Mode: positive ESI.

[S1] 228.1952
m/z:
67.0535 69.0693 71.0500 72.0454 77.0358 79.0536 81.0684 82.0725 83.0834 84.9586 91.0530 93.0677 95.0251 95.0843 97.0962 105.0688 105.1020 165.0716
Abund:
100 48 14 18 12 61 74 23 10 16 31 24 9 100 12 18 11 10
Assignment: Composition C13H26NO2+; not identified further. Elutes at 7.9 min.

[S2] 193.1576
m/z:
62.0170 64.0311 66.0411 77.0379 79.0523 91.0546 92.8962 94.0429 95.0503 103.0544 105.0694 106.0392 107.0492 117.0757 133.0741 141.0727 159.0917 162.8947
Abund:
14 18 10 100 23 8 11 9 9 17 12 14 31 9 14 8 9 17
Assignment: Assigned ions: 107.0492 C7H7O+, 103.0544 C8H7+, 77.0379 C6H5+. Tentative composition C13H21O+. Possibly formed in the source. Elutes at 8.0 min.

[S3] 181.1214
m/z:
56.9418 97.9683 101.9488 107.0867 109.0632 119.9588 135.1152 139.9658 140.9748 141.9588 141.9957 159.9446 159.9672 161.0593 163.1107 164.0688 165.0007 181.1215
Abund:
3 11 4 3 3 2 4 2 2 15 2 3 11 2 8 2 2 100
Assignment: Precursor loses H2O to 163.1107, CH2O2 to 135.1152. Tentative composition C11H17O2+. Elutes at 7.8 min.

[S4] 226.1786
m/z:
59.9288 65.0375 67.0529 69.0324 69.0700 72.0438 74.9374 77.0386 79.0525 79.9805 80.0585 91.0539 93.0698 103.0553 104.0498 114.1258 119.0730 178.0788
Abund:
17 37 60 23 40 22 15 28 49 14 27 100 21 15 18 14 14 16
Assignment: Tentative composition C13H24NO2+. This scan alone may not settle the call. Elutes at 7.0 min.

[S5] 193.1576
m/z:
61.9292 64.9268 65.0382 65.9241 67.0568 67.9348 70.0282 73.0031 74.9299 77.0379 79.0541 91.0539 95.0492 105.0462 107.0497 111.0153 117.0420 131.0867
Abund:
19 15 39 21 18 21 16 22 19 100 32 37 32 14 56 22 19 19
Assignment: Fragments: 107.0497 C7H7O+, 91.0539 C7H7+, 77.0379 C6H5+, 65.0382 C5H5+. Tentative composition C13H21O+. Elutes at 8.1 min.

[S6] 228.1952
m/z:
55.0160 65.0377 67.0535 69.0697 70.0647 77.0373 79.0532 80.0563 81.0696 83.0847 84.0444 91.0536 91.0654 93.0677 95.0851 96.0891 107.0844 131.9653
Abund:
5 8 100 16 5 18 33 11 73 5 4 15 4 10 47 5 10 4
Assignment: Fragment formulas: 95.0851 C7H11+, 91.0536 C7H7+, 81.0696 C6H9+, 69.0697 C5H9+, 67.0535 C5H7+, 65.0377 C5H5+. Tentative composition C13H26NO2+. Elutes at 7.9 min.

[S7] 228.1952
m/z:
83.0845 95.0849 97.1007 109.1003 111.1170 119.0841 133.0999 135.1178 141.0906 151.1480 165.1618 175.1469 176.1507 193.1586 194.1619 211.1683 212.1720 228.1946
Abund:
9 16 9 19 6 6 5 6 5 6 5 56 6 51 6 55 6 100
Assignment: Precursor loses NH3 to 211.1683, H2O + NH3 to 193.1586. Peaks explained: 193.1586 C13H21O+, 109.1003 C8H13+, 97.1007 C7H13+, 95.0849 C7H11+. Composition C13H26NO2+; not identified further. Elutes at 7.9 min.

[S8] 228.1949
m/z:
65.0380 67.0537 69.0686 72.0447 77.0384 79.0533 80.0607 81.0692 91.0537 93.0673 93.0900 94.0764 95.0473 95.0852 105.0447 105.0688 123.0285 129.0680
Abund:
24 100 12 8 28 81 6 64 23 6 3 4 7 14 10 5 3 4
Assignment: Assigned ions: 81.0692 C6H9+, 67.0537 C5H7+. Tentative composition C13H26NO2+. Elutes at 8.0 min.

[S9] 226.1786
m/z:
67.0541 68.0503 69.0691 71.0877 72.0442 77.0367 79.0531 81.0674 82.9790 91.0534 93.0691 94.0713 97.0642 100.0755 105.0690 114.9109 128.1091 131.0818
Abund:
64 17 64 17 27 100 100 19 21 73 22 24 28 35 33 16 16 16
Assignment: Composition C13H24NO2+; not identified further. This scan alone may not settle the call. Elutes at 7.0 min.

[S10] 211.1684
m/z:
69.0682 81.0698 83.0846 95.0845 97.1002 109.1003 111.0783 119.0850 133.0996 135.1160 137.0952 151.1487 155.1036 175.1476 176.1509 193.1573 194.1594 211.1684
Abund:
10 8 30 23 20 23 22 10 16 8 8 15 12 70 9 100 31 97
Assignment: Precursor loses H2O to 193.1573, 2 H2O to 175.1476. Peaks explained: 175.1476 C13H19+, 151.1487 C11H19+, 109.1003 C8H13+. Tentative composition C13H23O2+. Elutes at 8.0 min.

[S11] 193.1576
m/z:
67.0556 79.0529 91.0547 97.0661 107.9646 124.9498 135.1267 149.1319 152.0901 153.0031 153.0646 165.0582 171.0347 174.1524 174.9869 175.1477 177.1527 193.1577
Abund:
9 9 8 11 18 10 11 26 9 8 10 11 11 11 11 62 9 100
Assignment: Precursor loses H2O to 175.1477. Fragment formulas: 175.1477 C13H19+, 149.1319 C11H17+, 91.0547 C7H7+. Tentative composition C13H21O+. Possibly formed in the source. Elutes at 8.0 min.

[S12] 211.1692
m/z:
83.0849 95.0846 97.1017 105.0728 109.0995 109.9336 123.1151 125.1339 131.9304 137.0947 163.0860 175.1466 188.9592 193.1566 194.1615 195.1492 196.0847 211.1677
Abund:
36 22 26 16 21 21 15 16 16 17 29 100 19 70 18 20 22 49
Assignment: Fragments: 97.1017 C7H13+, 83.0849 C6H11+. Tentative composition C13H23O2+. Elutes at 7.3 min.

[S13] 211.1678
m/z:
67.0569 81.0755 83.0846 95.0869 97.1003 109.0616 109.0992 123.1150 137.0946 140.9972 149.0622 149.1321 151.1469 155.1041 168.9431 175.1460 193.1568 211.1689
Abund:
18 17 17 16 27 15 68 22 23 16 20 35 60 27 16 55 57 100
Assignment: Precursor loses H2O to 193.1568, 2 H2O to 175.1460, C2H4O2 to 151.1469. Fragments: 149.1321 C11H17+, 97.1003 C7H13+, 83.0846 C6H11+. Tentative composition C13H23O2+. Elutes at 7.4 min.

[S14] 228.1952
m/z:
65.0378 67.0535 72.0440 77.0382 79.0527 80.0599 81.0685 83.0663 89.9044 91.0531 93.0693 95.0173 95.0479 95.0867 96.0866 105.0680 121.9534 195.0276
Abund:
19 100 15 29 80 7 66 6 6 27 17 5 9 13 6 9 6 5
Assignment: Main product ions: 77.0382 C6H5+, 67.0535 C5H7+, 65.0378 C5H5+. Composition C13H26NO2+; not identified further. Elutes at 7.9 min.

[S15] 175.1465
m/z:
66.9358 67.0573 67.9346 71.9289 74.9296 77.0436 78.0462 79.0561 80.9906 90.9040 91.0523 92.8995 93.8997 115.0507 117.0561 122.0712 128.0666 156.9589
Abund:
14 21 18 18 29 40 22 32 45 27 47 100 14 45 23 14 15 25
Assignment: Tentative composition C13H19+. Another ion of the same compound would help confirm this. Some main peaks are unassigned, so the spectrum may be mixed. Elutes at 8.1 min.

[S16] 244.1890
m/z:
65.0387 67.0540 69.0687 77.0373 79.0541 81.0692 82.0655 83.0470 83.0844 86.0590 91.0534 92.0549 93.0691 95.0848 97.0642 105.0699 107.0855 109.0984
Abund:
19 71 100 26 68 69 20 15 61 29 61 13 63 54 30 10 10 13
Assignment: Tentative composition C13H26NO3+. Another ion of the same compound would help confirm this. Elutes at 7.0 min.

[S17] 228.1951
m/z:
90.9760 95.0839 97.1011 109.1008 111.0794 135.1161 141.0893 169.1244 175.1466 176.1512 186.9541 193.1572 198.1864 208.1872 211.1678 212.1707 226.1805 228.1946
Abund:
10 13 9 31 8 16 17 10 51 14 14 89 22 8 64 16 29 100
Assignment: Precursor loses NH3 to 211.1678, H2O + NH3 to 193.1572. Fragment formulas: 135.1161 C10H15+, 109.1008 C8H13+, 97.1011 C7H13+. Composition C13H26NO2+; not identified further. Elutes at 7.2 min.

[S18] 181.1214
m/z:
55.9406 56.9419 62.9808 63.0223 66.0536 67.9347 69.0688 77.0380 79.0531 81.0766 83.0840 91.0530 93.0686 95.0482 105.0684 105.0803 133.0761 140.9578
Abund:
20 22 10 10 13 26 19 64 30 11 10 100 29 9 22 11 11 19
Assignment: Tentative composition C11H17O2+. This scan alone may not settle the call. Elutes at 7.9 min.

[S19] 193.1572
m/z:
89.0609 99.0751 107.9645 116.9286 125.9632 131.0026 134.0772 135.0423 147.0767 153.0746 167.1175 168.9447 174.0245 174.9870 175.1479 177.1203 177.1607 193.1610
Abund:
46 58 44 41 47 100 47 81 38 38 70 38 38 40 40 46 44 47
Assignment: Precursor loses H2O to 175.1479. Tentative composition C13H21O+. Another ion of the same compound would help confirm this. Some main peaks are unassigned, so the spectrum may be mixed. Elutes at 7.3 min.

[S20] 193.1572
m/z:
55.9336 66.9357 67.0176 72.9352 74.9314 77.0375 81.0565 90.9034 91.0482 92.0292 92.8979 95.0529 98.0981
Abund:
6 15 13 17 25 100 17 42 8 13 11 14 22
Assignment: Tentative composition C13H21O+. Another ion of the same compound would help confirm this. Some main peaks are unassigned, so the spectrum may be mixed. Elutes at 7.3 min.

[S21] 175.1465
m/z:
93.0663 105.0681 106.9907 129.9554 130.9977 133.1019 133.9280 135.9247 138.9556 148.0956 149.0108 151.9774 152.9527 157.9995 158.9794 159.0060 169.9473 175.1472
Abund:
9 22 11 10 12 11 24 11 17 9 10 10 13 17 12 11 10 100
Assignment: Tentative composition C13H19+. Another ion of the same compound would help confirm this. Some main peaks are unassigned, so the spectrum may be mixed. Elutes at 8.1 min.

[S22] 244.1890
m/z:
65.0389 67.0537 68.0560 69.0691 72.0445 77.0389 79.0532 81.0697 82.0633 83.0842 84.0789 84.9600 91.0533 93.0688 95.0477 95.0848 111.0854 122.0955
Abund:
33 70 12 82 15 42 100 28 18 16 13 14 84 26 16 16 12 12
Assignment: Tentative composition C13H26NO3+. Another ion of the same compound would help confirm this. Elutes at 7.0 min.

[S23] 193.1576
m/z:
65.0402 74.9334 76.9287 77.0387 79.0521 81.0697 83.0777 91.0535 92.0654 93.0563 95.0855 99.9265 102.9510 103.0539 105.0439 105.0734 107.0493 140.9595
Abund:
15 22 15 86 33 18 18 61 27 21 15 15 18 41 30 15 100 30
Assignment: Main product ions: 107.0493 C7H7O+, 103.0539 C8H7+, 95.0855 C7H11+, 91.0535 C7H7+, 81.0697 C6H9+, 77.0387 C6H5+. Tentative composition C13H21O+. Possibly formed in the source. Some main peaks are unassigned, so the spectrum may be mixed. Elutes at 8.0 min.

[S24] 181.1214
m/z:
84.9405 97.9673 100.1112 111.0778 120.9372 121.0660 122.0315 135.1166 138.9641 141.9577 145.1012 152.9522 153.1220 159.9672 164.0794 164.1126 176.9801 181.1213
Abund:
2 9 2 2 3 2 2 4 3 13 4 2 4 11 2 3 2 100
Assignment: Precursor loses 2 H2O to 145.1012, CH2O2 to 135.1166. Tentative composition C11H17O2+. This scan alone may not settle the call. Elutes at 7.9 min.

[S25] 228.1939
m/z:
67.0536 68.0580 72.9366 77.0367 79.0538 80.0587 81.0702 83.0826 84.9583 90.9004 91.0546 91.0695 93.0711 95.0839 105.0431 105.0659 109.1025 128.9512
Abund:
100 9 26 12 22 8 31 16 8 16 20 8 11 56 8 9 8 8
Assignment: Assigned ions: 81.0702 C6H9+, 79.0538 C6H7+, 67.0536 C5H7+. Tentative composition C13H26NO2+. Elutes at 7.3 min.

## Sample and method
Mass spectrometer: impact
Method: RP UPLC C18, Bruker impact II qTOF
Run type: blank
Project: qTOF data for P. camemberti grown with E. coli or P. psychrophila
Repository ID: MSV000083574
